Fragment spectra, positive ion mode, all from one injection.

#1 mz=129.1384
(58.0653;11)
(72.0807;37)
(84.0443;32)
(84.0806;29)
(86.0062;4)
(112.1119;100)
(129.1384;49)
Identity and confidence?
Likely formula C7H16N2 ([M+H]+, ion C7H17N2+). (p = 0.89). Retention time: 0.7 min.
Possible structures for C7H16N2 [M+H]+ (probability): 28% 3-pyrrolidin-1-ylpropan-1-amine, NCCCN1CCCC1 | 4% 3-(butylideneamino)propan-1-amine, CCCC=NCCCN | 68% something else
Peak formulas, by exact mass: 58.0653 = C3H8N+ | 72.0807 = C4H10N+ | 84.0806 = C5H10N+ | 112.1119 = C7H14N+ | 129.1384 = precursor

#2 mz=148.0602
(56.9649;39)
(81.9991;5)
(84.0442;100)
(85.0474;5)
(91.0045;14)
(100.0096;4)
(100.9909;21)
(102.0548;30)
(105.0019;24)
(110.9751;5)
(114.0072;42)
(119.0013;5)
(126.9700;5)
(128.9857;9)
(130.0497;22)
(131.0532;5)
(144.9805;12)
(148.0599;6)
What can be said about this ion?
Best structure, with high confidence: glutamic acid, NC(CCC(=O)O)C(=O)O (C5H9NO4, [M+H]+). Retention time: 1.1 min.

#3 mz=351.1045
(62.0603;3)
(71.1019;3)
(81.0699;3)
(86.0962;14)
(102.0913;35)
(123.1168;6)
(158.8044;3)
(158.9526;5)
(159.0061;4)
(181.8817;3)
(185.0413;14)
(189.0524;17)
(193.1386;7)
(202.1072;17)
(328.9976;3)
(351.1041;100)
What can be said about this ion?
Mass differences fit C6H10O5 to 189.0524. Low-mass fragments fit 123.1168 C9H15+, 102.0913 C5H12NO+, 86.0962 C5H12N+, 81.0699 C6H9+, 62.0603 C2H8NO+. Retention time: 3.7 min.

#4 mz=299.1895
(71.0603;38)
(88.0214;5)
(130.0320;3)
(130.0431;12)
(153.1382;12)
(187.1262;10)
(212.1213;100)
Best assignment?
Likely formula C14H26N4OS ([M+H]+, ion C14H27N4OS+). (p = 0.87). Retention time: 5.7 min.
Peak formulas, by exact mass: 71.0603 = C3H7N2+ | 88.0214 = C3H6NS+ | 130.0431 = C4H8N3S+ | 153.1382 = C9H17N2+ | 187.1262 = C9H19N2S+ | 212.1213 = C10H18N3S+

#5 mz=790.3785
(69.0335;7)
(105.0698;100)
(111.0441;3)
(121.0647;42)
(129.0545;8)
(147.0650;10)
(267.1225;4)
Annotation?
Likely formula C22H26O6 ([2M+NH4]+, ion C44H56NO12+). Another ion of the same compound would help confirm this. (p = 0.89). Retention time: 9.2 min.
Peak formulas, by exact mass: 69.0335 = C4H5O+ | 105.0698 = C8H9+ | 121.0647 = C8H9O+ | 129.0545 = C6H9O3+ | 147.0650 = C6H11O4+ | 267.1225 = C14H19O5+

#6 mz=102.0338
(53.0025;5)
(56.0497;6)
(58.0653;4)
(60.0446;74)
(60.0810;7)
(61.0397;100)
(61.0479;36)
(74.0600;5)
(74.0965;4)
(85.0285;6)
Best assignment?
Unknown. Retention time: 10.3 min.

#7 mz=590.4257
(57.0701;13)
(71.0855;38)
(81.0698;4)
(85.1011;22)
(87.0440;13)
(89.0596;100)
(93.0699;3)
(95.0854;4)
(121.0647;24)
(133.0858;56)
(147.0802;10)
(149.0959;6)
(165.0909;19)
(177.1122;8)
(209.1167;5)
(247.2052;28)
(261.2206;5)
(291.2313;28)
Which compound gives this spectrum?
Tentatively CCCCCCCCCc1ccc(OCCOCCOCCOCCOCCOCCOCCOCCO)cc1 or a related isomer (C31H56O9, [M+NH4]+). Class: Phenol ethers. (p = 0.53). Retention time: 10.5 min.
Possible structures for C31H56O9 [M+NH4]+ (probability): 42% CCCCCCCCCc1ccc(OCCOCCOCCOCCOCCOCCOCCOCCO)cc1 | 7% CCCCCCC(C)(C)c1ccc(OCCOCCOCCOCCOCCOCCOCCOCCO)cc1 | 3% CCC(C)CCC(CC)c1ccc(OCCOCCOCCOCCOCCOCCOCCOCCO)cc1 | 48% something else
Peak formulas, by exact mass: 57.0701 = C4H9+ | 71.0855 = C5H11+ | 81.0698 = C6H9+ | 85.1011 = C6H13+ | 87.0440 = C4H7O2+ | 121.0647 = C8H9O+ | 147.0802 = C10H11O+ | 149.0959 = C10H13O+ | 165.0909 = C10H13O2+ | 209.1167 = C12H17O3+ | 247.2052 = C17H27O+ | 261.2206 = C18H29O+ | 291.2313 = C19H31O2+

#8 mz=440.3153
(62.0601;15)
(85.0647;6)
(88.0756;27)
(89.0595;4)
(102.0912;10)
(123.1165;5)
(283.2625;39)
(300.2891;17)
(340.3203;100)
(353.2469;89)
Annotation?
Low-mass fragments fit 123.1165 C9H15+, 102.0912 C5H12NO+, 88.0756 C4H10NO+, 85.0647 C5H9O+, 62.0601 C2H8NO+. Retention time: 10.6 min.

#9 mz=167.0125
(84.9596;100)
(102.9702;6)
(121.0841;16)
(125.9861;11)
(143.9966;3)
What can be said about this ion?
Likely inorganic or metal-containing ion. (p = 0.80). Retention time: 13.2 min.

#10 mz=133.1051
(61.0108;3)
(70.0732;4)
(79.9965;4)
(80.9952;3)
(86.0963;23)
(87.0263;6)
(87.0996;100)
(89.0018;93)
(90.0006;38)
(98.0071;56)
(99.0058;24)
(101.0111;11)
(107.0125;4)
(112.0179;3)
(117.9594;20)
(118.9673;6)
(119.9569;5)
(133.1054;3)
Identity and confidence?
The ion is C6H14NO2+. The selected precursor is its M+1 isotope peak. Retention time: 13.4 min.

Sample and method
Sample origin: Nicotiana benthamiana
Mass spectrometer: Q Exactive
Genotype: empty vector control
Data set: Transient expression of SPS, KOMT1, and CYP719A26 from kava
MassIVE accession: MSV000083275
